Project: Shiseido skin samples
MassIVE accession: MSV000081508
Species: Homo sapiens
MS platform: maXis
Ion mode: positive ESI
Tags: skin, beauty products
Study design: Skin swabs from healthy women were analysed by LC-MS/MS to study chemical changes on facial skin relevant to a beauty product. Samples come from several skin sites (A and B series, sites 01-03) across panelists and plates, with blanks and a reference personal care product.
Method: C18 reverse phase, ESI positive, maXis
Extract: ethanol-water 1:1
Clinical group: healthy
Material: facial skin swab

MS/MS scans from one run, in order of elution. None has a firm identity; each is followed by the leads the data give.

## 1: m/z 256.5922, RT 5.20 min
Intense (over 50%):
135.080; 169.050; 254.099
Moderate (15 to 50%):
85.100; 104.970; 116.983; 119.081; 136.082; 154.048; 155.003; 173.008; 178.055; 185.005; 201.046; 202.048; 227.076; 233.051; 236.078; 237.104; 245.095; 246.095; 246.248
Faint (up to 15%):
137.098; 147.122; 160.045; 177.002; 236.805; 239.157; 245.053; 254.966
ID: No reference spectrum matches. Formula: undetermined.

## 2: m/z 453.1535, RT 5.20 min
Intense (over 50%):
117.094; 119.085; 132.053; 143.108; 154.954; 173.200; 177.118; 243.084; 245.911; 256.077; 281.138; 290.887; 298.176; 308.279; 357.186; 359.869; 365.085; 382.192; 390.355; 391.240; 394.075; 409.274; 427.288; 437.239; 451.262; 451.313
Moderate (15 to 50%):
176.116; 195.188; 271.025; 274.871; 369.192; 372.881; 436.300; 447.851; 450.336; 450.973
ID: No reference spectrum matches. Formula: undetermined. Small ions: 173.200 C10H25N2+, 143.108 C8H15O2+.

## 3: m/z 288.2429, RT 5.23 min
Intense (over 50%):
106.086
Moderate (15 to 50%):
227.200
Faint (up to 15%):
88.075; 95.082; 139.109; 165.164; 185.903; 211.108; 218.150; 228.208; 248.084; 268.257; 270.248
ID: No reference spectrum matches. Formula: undetermined. Small ions: 88.075 C4H10NO+.

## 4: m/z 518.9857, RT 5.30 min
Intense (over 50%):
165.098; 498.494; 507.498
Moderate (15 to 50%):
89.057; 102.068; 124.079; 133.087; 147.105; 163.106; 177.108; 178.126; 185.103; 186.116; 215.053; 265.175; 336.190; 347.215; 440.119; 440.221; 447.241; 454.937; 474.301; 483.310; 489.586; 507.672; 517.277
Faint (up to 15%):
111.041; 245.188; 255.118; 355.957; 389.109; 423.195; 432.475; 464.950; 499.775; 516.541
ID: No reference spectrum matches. Formula: undetermined. Neutral losses: 3 H2O to 464.950. Small ions: 163.106 C6H15N2O3+.

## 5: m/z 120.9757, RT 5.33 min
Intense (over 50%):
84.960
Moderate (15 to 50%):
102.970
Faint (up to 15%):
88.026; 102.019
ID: Reads as inorganic or metal-containing ion. This scan alone may not settle the call.

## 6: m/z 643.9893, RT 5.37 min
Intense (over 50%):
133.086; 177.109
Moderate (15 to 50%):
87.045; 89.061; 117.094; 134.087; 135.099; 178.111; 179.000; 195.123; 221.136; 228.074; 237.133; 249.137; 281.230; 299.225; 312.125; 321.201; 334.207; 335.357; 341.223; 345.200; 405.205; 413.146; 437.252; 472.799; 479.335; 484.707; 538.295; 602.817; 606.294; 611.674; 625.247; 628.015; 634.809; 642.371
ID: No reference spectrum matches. Formula: undetermined. Small ions: 89.061 C4H9O2+, 87.045 C4H7O2+. Often a marker: 89.061 (polyethylene glycol unit); isomers are possible.

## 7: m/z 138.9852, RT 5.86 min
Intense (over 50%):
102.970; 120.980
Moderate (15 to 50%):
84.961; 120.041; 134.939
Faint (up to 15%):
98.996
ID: Reads as inorganic or metal-containing ion. This scan alone may not settle the call.

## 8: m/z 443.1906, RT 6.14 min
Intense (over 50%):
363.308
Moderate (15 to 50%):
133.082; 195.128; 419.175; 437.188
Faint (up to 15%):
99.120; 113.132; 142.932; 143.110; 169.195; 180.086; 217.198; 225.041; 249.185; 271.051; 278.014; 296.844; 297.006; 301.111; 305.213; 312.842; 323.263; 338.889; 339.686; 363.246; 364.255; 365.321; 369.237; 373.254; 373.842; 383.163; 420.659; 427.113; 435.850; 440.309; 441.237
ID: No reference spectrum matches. Formula: undetermined. Small ions: 169.195 C12H25+, 113.132 C8H17+.
